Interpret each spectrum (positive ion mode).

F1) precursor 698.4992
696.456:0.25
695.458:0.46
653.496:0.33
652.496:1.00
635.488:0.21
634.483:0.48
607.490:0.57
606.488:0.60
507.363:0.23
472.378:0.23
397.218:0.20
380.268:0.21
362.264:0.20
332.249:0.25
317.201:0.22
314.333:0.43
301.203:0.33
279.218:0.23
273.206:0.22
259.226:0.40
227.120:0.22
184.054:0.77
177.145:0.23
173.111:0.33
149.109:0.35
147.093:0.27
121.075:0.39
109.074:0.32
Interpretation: Losses from the precursor: CH2O2 + H2O to 634.483. RT 5.9 min.

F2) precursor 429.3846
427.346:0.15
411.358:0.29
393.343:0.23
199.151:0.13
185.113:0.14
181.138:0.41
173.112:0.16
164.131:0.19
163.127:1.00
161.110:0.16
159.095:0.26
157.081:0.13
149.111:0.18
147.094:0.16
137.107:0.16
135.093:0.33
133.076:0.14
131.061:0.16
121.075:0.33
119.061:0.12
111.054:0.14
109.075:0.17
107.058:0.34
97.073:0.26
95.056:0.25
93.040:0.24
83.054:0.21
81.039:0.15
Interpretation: Small ions: 137.107 C8H13N2+, 119.061 C7H7N2+. RT 6.2 min.

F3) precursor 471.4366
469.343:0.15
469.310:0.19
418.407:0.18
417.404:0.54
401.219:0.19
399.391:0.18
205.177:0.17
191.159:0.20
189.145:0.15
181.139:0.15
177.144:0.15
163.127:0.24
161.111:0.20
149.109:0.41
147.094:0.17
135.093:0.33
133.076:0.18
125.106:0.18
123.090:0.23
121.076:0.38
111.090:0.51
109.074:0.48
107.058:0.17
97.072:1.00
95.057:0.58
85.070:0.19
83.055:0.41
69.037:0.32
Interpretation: Losses from the precursor: 3 H2O to 417.404. Small ions: 121.076 C7H9N2+. RT 6.5 min.

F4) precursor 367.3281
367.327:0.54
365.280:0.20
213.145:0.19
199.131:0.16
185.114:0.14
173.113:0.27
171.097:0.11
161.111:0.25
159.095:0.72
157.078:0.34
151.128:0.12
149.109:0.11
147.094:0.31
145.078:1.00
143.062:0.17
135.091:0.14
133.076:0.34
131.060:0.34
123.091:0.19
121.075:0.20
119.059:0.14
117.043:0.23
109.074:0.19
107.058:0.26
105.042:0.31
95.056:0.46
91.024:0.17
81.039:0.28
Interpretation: Small ions: 135.091 C8H11N2+. RT 6.5 min.

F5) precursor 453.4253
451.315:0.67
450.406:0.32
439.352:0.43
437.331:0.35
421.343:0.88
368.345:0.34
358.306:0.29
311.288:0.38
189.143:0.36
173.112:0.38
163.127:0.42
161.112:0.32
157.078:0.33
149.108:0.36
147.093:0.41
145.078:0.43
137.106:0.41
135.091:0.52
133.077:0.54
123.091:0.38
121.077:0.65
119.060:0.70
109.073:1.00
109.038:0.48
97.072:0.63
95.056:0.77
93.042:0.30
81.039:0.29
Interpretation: Small ions: 135.091 C8H11N2+. RT 6.5 min.

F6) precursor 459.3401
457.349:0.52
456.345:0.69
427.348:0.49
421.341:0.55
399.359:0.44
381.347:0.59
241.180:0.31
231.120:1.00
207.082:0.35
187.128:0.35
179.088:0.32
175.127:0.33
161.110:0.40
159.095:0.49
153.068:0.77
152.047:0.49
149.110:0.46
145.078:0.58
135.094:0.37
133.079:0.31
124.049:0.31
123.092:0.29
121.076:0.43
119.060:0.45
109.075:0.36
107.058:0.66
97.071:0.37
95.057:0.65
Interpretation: Small ions: 123.092 C7H11N2+, 121.076 C7H9N2+. RT 6.5 min.

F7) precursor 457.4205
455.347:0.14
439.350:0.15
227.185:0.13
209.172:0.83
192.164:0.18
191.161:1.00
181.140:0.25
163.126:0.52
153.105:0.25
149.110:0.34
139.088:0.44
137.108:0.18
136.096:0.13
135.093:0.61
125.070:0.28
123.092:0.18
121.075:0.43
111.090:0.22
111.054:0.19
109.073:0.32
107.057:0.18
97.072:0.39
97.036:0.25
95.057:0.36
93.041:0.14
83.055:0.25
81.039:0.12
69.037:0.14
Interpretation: Small ions: 123.092 C7H11N2+. RT 6.6 min.

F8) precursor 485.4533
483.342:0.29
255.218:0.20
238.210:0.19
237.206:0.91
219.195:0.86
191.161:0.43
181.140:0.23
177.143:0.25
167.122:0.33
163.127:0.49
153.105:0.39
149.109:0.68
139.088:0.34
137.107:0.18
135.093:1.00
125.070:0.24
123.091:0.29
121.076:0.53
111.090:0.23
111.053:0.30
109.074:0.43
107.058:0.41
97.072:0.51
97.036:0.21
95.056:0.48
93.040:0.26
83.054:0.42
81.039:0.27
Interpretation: Small ions: 137.107 C8H13N2+, 123.091 C7H11N2+, 121.076 C7H9N2+. RT 7.0 min.

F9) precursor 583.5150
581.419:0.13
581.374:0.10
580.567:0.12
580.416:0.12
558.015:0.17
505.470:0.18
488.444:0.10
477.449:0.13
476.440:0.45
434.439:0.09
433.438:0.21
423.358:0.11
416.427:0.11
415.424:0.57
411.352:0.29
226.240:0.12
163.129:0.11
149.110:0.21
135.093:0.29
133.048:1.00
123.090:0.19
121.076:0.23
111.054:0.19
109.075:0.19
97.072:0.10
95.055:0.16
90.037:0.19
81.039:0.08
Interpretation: Small ions: 121.076 C7H9N2+. RT 7.2 min.

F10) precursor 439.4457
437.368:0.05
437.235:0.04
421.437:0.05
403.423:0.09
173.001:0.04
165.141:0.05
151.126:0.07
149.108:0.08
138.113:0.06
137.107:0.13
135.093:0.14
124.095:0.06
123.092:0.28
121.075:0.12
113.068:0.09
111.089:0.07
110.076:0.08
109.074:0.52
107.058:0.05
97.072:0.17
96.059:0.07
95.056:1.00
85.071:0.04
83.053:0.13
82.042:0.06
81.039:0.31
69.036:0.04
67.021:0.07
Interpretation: Small ions: 137.107 C8H13N2+, 123.092 C7H11N2+. RT 7.3 min.

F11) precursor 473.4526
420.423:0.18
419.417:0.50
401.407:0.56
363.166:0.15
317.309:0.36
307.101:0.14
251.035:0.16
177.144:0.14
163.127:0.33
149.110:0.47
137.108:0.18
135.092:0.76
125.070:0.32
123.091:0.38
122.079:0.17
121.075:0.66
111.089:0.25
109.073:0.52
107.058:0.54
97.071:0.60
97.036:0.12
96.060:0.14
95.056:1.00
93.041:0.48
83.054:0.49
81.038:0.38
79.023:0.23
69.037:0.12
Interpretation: Small ions: 135.092 C8H11N2+. RT 7.3 min.

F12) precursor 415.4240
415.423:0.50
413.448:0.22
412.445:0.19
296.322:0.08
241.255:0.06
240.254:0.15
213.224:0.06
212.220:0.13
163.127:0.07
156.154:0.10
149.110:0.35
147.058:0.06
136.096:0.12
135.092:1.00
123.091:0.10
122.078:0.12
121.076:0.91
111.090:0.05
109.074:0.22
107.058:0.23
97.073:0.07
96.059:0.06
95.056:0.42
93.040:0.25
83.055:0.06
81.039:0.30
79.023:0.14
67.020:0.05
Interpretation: Small ions: 123.091 C7H11N2+, 121.076 C7H9N2+. RT 7.5 min.

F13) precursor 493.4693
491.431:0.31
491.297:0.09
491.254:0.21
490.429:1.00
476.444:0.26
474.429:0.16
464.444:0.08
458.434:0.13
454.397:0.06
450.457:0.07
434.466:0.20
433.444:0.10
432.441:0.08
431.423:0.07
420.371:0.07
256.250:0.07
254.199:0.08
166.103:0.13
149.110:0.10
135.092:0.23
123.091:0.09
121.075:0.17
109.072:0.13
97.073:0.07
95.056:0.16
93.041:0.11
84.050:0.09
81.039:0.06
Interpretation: Small ions: 135.092 C8H11N2+, 123.091 C7H11N2+. RT 7.5 min.

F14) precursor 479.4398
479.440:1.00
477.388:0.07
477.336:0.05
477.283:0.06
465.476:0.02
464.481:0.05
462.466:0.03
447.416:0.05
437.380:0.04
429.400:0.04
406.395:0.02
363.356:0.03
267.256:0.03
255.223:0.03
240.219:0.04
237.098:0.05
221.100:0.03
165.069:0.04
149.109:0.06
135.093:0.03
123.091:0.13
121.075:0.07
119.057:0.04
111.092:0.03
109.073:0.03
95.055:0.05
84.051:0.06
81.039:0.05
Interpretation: Small ions: 123.091 C7H11N2+, 111.092 C6H11N2+. RT 7.7 min.

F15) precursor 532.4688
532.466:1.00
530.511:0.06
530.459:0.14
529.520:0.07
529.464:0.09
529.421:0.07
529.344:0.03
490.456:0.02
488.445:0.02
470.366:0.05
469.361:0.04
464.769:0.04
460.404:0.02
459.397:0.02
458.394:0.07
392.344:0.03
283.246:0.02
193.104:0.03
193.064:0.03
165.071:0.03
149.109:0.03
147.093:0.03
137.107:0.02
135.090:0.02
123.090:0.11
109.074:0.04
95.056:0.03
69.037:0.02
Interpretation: Losses from the precursor: C2H2O to 490.456. RT 7.7 min.

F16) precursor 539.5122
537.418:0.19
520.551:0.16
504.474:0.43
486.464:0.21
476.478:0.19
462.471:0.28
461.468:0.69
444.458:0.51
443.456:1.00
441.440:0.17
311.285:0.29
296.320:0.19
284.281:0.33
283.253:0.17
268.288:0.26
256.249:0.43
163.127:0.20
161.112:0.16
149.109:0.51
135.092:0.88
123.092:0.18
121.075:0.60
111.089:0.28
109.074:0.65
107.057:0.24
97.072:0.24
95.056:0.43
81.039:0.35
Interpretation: Losses from the precursor: H2O + NH3 to 504.474. Small ions: 123.092 C7H11N2+. RT 7.8 min.

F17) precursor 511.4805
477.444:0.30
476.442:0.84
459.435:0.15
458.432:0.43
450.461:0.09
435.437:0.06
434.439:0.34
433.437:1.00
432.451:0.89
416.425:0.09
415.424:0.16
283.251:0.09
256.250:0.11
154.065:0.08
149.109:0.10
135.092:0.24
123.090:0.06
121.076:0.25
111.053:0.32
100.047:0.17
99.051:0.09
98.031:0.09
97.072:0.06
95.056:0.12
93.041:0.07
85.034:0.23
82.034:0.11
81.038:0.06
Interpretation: Losses from the precursor: H2O + NH3 to 476.442. Small ions: 135.092 C8H11N2+, 121.076 C7H9N2+. RT 8.1 min.

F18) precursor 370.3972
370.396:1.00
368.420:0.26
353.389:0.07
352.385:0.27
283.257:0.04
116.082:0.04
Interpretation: Losses from the precursor: H2O to 352.385. Small ions: 116.082 C4H10N3O+. RT 9.4 min.

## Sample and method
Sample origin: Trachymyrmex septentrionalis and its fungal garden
Instrument: impact HD
Study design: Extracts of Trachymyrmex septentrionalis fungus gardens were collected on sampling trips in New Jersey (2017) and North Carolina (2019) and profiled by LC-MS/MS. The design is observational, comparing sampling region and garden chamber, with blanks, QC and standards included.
Sample metadata: latitude and longitude as deposited: 34.93 N, 79.36 W; extract: dichloromethane:methanol 2:1; material: fungus garden
Title: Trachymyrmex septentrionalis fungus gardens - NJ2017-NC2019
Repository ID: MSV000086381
